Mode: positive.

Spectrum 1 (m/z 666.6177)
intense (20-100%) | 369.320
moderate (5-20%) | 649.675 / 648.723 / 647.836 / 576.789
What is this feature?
Composition C45H80NO2+; not identified further. This scan alone may not settle the call. Elutes at 4399 s.

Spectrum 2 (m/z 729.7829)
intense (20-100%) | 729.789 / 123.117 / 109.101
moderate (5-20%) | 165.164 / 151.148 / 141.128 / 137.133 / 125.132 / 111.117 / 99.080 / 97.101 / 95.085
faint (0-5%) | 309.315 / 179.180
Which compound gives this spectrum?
Ranked ion formulas (unconfirmed): C51H101O+ (score 0.83, explains 97%). If right, neutral C51H100O, [M+H]+. If C51H101O+: main product ions: 309.315 C21H41O+, 179.180 C13H23+, 165.164 C12H21+, 151.148 C11H19+, 141.128 C9H17O+, 137.133 C10H17+, 125.132 C9H17+, 123.117 C9H15+, 111.117 C8H15+, 109.101 C8H13+, 99.080 C6H11O+, 97.101 C7H13+, 95.085 C7H11+. Elutes at 4404 s.

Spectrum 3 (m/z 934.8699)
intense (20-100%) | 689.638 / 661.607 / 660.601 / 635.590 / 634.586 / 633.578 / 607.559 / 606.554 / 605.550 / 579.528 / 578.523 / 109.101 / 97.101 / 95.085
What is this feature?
By mass alone: 109.101 C8H13+, 97.101 C7H13+, 95.085 C7H11+. Elutes at 4406 s.

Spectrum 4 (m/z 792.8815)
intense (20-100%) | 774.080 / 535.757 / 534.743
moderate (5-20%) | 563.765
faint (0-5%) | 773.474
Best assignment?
Tentative composition C54H112NO+. The selected precursor is its M+2 isotope peak. Elutes at 4416 s.

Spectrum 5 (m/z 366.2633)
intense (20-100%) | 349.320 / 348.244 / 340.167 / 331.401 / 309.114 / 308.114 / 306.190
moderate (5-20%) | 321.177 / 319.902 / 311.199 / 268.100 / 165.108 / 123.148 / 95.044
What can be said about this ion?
Tentative composition C21H36NO4+. This scan alone may not settle the call. Much of the strong signal is not assigned to this ion. Elutes at 4419 s.

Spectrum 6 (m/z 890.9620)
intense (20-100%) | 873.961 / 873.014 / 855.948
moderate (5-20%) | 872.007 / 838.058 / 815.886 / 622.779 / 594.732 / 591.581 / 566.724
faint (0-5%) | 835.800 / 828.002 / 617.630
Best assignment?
Tentative composition C60H124NO2+. This scan alone may not settle the call. Elutes at 4425 s.

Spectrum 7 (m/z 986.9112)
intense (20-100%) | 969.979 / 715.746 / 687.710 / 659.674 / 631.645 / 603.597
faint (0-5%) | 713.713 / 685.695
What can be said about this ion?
Tentative composition C63H120NO6+. This scan alone may not settle the call. Elutes at 4433 s.

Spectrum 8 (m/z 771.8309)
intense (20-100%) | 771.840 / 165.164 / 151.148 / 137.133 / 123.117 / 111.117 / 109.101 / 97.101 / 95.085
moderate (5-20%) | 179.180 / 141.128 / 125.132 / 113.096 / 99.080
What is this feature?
By mass alone: 165.164 C12H21+, 151.148 C11H19+, 141.128 C9H17O+, 137.133 C10H17+, 125.132 C9H17+, 123.117 C9H15+, 111.117 C8H15+, 109.101 C8H13+, 97.101 C7H13+, 95.085 C7H11+. Elutes at 4436 s.

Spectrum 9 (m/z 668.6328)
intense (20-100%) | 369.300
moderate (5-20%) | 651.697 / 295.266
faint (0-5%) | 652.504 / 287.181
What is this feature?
Composition C45H82NO2+; not identified further. This scan alone may not settle the call. Elutes at 4440 s.

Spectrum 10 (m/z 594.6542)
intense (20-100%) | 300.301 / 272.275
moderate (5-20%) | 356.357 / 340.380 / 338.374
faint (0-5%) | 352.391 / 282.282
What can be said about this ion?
Composition C40H84NO+; not identified further. This scan alone may not settle the call. Much of the strong signal is not assigned to this ion. Elutes at 4446 s.

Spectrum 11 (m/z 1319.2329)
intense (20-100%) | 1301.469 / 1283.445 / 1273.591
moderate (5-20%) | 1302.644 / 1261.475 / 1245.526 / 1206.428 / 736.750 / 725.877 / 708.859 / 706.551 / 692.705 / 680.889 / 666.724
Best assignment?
Tentative composition C90H160NO4+. This ion alone may not settle the call. Elutes at 4447 s.

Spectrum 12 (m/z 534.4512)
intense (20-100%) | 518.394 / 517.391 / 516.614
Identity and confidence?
Tentative composition C33H60NO4+. This scan alone may not settle the call. Elutes at 4448 s.

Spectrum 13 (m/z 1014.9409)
intense (20-100%) | 997.894 / 715.688 [C47H89NO3+•] / 687.653 / 659.621 [C40H83O6+]
moderate (5-20%) | 631.588 [C38H79O6+] / 603.562 [C39H73NO3+•]
Best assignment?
Tentative composition C65H124NO6+. Elutes at 4466 s.

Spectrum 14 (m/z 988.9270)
intense (20-100%) | 972.078 / 715.772 [C50H99O+] / 689.747 / 687.774 [C49H99+] / 661.717 / 633.687 [C44H89O+] / 605.648 / 603.637 / 577.610
moderate (5-20%) | 971.340 / 743.854 / 717.821 [C51H105+]
What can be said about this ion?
Tentative composition C63H122NO6+. Class: Glycerolipids. Elutes at 4466 s.

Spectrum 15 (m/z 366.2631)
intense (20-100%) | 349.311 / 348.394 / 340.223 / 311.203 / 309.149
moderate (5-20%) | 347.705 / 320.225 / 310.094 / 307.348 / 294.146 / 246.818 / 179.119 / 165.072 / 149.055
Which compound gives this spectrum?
Tentative composition C21H36NO4+. This scan alone may not settle the call. Much of the strong signal is not assigned to this ion. Elutes at 4490 s.

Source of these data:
Organism: Homo sapiens
Instrument: LTQ Orbitrap Velos
Extract: MPLEx chloroform phase (lipids)
Time: 48 h
Method: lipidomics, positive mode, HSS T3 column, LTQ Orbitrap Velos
Treatment: mock infection
Material: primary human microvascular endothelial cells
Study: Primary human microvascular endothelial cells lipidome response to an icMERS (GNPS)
Keywords: omics, lipidomics, MERS-CoV
Repository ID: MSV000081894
